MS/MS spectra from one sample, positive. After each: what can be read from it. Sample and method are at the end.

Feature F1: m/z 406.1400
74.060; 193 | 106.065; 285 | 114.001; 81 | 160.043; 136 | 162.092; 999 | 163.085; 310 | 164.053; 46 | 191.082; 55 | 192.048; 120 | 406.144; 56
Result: C19H24N3O5S+; most likely C19H23N3O5S as [M+H]+. No structure assigned. Class: Peptidomimetics. Observed at 1.9 min.
Ranked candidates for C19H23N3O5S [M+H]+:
  0.42 CCC(=O)NC(C(=O)NC1C(=O)N2C1SC(C)(C)C2C(=O)O)c1ccccc1
  0.58 none of these
Peaks:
  74.060 = C3H8NO+
  106.065 = C7H8N+
  114.001 = C4H4NOS+
  160.043 = C6H10NO2S+
  162.092 = C10H12NO+
  164.053 = C9H10NS+
  191.082 = C10H11N2O2+
  192.048 = C10H10NOS+
  406.144 = C19H24N3O5S+ precursor

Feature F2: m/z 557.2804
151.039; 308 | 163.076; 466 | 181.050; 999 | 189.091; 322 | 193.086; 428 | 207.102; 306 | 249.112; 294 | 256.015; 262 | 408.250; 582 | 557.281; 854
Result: No formula scored well. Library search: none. Observed at 2.0 min.

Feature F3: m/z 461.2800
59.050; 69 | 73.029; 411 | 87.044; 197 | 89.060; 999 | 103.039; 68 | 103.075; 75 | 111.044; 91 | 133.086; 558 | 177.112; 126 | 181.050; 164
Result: Best ion formula, uncertain: C19H42NO11+. What was isolated is the M+1 isotope of that ion. Observed at 2.1 min.

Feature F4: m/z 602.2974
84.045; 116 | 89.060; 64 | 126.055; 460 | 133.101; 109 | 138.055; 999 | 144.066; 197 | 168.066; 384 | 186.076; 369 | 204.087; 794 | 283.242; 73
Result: Best ion formula, uncertain: C29H48NO10S+. Observed at 2.5 min.
Peaks:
  84.045 = C4H6NO+
  89.060 = C4H9O2+
  126.055 = C6H8NO2+
  133.101 = C10H13+
  138.055 = C7H8NO2+
  144.066 = C6H10NO3+
  168.066 = C8H10NO3+
  186.076 = C8H12NO4+
  204.087 = C8H14NO5+
  283.242 = C21H31+

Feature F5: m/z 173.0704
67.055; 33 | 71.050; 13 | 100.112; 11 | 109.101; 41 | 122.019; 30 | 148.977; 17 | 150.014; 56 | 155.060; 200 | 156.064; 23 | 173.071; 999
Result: C10H9N2O+; most likely C10H8N2O as [M+H]+. No structure assigned. Observed at 2.1 min.
Peaks:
  155.060 = C10H7N2+ (loss of H2O)
  173.071 = C10H9N2O+ precursor

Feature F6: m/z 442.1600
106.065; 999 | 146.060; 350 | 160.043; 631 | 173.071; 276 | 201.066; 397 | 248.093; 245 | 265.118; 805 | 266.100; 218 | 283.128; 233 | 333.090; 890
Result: Low-mass fragments fit 106.065 C7H8N+. Ranked ion formulas (unconfirmed): C20H23F3N3O5+ (score 0.16, explains 96%). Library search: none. Observed at 1.6 min.

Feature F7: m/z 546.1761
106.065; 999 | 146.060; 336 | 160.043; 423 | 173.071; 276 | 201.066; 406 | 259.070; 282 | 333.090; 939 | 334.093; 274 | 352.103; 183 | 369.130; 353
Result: Low-mass fragments fit 106.065 C7H8N+. No formula scored well. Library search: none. Observed at 1.8 min.

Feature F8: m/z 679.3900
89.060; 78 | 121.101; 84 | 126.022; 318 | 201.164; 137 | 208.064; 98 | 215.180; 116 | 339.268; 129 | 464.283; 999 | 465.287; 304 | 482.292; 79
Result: Low-mass fragments fit 121.101 C9H13+, 89.060 C4H9O2+. No formula scored well. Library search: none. Observed at 2.8 min.

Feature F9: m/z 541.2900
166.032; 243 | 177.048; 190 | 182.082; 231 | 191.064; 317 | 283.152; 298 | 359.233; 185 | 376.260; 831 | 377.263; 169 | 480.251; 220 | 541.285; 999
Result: No formula scored well. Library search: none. Observed at 1.9 min.

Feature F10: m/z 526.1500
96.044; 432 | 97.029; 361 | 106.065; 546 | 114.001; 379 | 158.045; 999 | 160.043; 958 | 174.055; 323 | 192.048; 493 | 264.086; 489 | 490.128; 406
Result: Neutral losses: 2 H2O to 490.128. Low-mass fragments fit 106.065 C7H8N+. No formula scored well. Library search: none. Observed at 1.8 min.

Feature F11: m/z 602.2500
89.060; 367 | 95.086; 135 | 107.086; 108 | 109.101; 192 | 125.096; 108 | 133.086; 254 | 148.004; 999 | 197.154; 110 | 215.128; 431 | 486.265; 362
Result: Low-mass fragments fit 109.101 C8H13+, 107.086 C8H11+, 95.086 C7H11+, 89.060 C4H9O2+. Often a marker: 89.060 (polyethylene glycol unit); isomers are possible. No formula scored well. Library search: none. Observed at 2.8 min.

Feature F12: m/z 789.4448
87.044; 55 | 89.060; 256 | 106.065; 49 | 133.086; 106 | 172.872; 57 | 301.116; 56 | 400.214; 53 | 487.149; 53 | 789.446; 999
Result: Likely HO-PEG17-OH, OCCOCCOCCOCCOCCOCCOCCOCCOCCOCCOCCOCCOCCOCCOCCOCCOCCO (C34H70O18, [M+Na]+). Class: Organooxygen compounds. This ion alone may not settle the call. Observed at 2.3 min.
Peaks:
  87.044 = C4H7O2+
  89.060 = C4H9O2+ from *CCOCCO
  133.086 = C6H13O3+ from *CCOCCOCCO
  487.149 = C14H31O18+
  789.446 = C34H70NaO18+ precursor

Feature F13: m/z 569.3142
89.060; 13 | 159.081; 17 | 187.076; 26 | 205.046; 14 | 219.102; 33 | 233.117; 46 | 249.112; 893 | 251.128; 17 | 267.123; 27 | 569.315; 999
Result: Likely dodecaethylene glycol, OCCOCCOCCOCCOCCOCCOCCOCCOCCOCCOCCOCCO (C24H50O13, [M+Na]+). Class: Organooxygen compounds. This ion alone may not settle the call. Observed at 2.1 min.
Peaks:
  233.117 = C14H17O3+
  249.112 = C14H17O4+
  569.315 = C24H50NaO13+ precursor

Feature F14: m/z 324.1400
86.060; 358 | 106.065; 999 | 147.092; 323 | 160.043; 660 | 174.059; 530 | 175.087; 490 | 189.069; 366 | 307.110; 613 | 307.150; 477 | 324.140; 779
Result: Tentatively CC1(C)SC(CNC(=O)C(N)c2ccccc2)NC1C(=O)O (C15H21N3O3S, [M+H]+). Class: Carboxylic acids and derivatives. Observed at 1.6 min.
Ranked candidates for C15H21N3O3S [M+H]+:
  0.68 CC1(C)SC(CNC(=O)C(N)c2ccccc2)NC1C(=O)O
  0.32 none of these
Peaks:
  86.060 = C4H8NO+
  106.065 = C7H8N+
  147.092 = C9H11N2+ (loss of C6H11NO3S)
  160.043 = C6H10NO2S+ (loss of C9H12N2O)
  174.059 = C7H12NO2S+ (loss of C8H10N2O)
  175.087 = C10H11N2O+ (loss of C5H11NO2S)
  189.069 = C7H13N2O2S+ (loss of C8H9NO)
  307.110 = C15H19N2O3S+ (loss of NH3)
  324.140 = C15H22N3O3S+ precursor

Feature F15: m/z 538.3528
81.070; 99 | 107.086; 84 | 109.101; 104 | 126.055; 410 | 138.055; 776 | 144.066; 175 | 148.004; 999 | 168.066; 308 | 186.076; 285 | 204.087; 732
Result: Low-mass fragments fit 144.066 C6H10NO3+, 109.101 C8H13+, 107.086 C8H11+, 81.070 C6H9+. Ranked ion formulas (unconfirmed): C33H48NO5+ (score 0.47, explains 100%). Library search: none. Observed at 2.7 min.

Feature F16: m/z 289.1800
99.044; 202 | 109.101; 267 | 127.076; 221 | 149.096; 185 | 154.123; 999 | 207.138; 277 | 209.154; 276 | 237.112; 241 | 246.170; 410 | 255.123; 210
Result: Low-mass fragments fit 109.101 C8H13+. No formula scored well. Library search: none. Observed at 1.9 min.

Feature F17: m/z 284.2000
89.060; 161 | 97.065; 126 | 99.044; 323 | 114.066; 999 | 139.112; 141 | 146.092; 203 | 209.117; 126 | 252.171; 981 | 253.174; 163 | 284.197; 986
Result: No formula scored well. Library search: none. Observed at 2.3 min.

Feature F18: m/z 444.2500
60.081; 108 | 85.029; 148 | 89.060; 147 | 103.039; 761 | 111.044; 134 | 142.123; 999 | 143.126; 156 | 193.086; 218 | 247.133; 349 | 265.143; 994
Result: Low-mass fragments fit 103.039 C4H7O3+, 89.060 C4H9O2+, 85.029 C4H5O2+, 60.081 C3H10N+. Ranked ion formulas (unconfirmed): C22H39NO6P+ (score 0.22, explains 92%); C24H34N3O5+ (score 0.17, explains 92%). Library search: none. Observed at 1.9 min.

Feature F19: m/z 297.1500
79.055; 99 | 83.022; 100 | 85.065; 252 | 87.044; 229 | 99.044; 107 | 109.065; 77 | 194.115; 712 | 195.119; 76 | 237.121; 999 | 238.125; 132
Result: Best ion formula, uncertain: C19H21O3+. This scan alone may not settle the call. Observed at 1.9 min.

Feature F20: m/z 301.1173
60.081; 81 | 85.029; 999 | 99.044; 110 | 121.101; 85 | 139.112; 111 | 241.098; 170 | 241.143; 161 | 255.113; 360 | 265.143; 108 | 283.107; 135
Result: C16H17N2O4+; most likely C16H16N2O4 as [M+H]+. No structure assigned. This scan alone may not settle the call. Observed at 2.7 min.
Peaks:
  60.081 = C3H10N+
  85.029 = C4H5O2+
  99.044 = C5H7O2+
  121.101 = C9H13+ (loss of C7H4N2O4)
  241.098 = C14H13N2O2+ (loss of C2H4O2)
  255.113 = C15H15N2O2+ (loss of CH2O2)
  283.107 = C16H15N2O3+ (loss of H2O)

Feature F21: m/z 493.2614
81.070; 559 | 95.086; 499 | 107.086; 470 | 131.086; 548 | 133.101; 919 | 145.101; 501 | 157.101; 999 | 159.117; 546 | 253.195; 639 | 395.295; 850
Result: Low-mass fragments fit 159.117 C12H15+, 157.101 C12H13+, 145.101 C11H13+, 133.101 C10H13+, 131.086 C10H11+, 107.086 C8H11+, 95.086 C7H11+, 81.070 C6H9+. Ranked ion formulas (unconfirmed): C27H41O6S+ (score 0.31, explains 96%). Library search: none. Observed at 2.9 min.

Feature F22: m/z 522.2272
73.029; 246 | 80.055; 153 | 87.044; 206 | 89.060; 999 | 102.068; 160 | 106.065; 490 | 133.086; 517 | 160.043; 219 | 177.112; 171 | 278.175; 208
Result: Low-mass fragments fit 106.065 C7H8N+, 89.060 C4H9O2+, 87.044 C4H7O2+, 73.029 C3H5O2+. Often a marker: 89.060 (polyethylene glycol unit); isomers are possible. No formula scored well. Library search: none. Observed at 2.6 min.

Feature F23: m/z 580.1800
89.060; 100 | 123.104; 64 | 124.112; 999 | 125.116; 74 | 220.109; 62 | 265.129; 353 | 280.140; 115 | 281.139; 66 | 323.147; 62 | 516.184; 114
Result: Low-mass fragments fit 124.112 C8H14N+, 89.060 C4H9O2+. No formula scored well. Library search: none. Observed at 1.9 min.

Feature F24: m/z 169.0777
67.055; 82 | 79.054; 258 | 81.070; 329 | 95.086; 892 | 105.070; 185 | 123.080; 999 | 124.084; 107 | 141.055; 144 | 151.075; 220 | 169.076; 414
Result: Low-mass fragments fit 105.070 C8H9+, 95.086 C7H11+, 81.070 C6H9+, 79.054 C6H7+, 67.055 C5H7+. No formula scored well. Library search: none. Observed at 1.9 min.

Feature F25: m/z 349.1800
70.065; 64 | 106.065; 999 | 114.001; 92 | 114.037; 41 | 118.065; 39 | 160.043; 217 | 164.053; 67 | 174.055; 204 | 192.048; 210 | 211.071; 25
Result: Low-mass fragments fit 106.065 C7H8N+, 70.065 C4H8N+. Ranked ion formulas (unconfirmed): C15H29N2O5S+ (score 0.18, explains 90%). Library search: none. Observed at 1.7 min.

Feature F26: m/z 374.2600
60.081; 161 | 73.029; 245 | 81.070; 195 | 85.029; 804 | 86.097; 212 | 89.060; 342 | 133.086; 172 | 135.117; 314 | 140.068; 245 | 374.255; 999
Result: Low-mass fragments fit 135.117 C10H15+, 89.060 C4H9O2+, 86.097 C5H12N+, 85.029 C4H5O2+, 81.070 C6H9+, 73.029 C3H5O2+, 60.081 C3H10N+. Often a marker: 89.060 (polyethylene glycol unit), 86.097 (leucine or isoleucine immonium), 85.029 (the acylcarnitine marker); isomers are possible. No formula scored well. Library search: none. Observed at 1.9 min.

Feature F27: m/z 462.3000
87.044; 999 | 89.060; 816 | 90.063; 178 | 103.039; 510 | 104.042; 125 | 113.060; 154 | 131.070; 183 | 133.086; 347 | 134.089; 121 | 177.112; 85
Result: Low-mass fragments fit 103.039 C4H7O3+, 89.060 C4H9O2+, 87.044 C4H7O2+. Often a marker: 89.060 (polyethylene glycol unit); isomers are possible. No formula scored well. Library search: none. Observed at 2.0 min.

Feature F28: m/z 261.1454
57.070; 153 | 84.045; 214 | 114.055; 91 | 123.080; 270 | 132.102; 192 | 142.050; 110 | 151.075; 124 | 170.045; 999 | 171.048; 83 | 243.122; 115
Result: Best ion formula, uncertain: C11H21N2O5+. This scan alone may not settle the call. Some main peaks are unassigned, so the spectrum may be mixed. Observed at 1.9 min.

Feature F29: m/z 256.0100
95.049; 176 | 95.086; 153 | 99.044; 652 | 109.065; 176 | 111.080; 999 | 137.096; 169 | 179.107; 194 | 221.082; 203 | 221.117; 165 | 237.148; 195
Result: No formula scored well. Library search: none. Observed at 2.0 min.

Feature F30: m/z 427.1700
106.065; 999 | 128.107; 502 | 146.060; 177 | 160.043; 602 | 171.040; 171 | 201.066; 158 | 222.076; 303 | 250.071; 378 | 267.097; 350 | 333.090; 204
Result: Low-mass fragments fit 106.065 C7H8N+. No formula scored well. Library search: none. Observed at 1.9 min.

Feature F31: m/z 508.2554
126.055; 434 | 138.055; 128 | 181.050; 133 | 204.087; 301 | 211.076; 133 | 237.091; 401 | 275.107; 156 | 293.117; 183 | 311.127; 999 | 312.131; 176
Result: No formula scored well. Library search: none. Observed at 2.1 min.

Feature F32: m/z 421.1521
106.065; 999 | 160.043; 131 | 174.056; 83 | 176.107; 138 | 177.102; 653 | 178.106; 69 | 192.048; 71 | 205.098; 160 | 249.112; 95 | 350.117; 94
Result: [M+H]+ of C19H24N4O5S; a weak lead is CC(N)C(=O)NC(C(=O)NC1C(=O)N2C1SC(C)(C)C2C(=O)O)c1ccccc1 or something close to it. Class: Peptidomimetics. Observed at 2.0 min.
Ranked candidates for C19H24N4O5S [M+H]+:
  0.53 CC(N)C(=O)NC(C(=O)NC1C(=O)N2C1SC(C)(C)C2C(=O)O)c1ccccc1
  0.08 CNCC(=O)NC(C(=O)NC1C(=O)N2C1SC(C)(C)C2C(=O)O)c1ccccc1 (in silico)
  0.39 none of these
Peaks:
  106.065 = C7H8N+
  160.043 = C6H10NO2S+
  174.056 = C10H8NO2+
  176.107 = C11H14NO+
  177.102 = C10H13N2O+
  192.048 = C10H10NOS+
  205.098 = C11H13N2O2+
  350.117 = C16H20N3O4S+ (loss of C3H5NO)

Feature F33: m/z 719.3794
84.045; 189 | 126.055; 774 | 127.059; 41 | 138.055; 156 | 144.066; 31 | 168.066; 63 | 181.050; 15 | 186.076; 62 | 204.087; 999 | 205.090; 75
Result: Best ion formula, uncertain: C34H59N2O12S+. Observed at 2.7 min.
Peaks:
  84.045 = C4H6NO+
  126.055 = C6H8NO2+
  138.055 = C7H8NO2+
  168.066 = C8H10NO3+
  186.076 = C8H12NO4+
  204.087 = C8H14NO5+

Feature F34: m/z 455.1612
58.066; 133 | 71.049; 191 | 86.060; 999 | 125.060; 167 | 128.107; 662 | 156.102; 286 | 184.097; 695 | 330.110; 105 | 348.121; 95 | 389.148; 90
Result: Low-mass fragments fit 86.060 C4H8NO+, 71.049 C4H7O+, 58.066 C3H8N+. Ranked ion formulas (unconfirmed): C17H32N2O8PS+ (score 0.09, explains 97%). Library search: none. Observed at 2.6 min.

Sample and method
Species: Homo sapiens
Acquired on: Q Exactive
Study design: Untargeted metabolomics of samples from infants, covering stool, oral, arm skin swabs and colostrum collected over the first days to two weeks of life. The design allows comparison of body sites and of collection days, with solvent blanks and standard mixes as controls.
Sample: extract: ethanol-water (9:1); material: feces; method: C18 reverse phase, positive ESI, Q Exactive; time: day 3
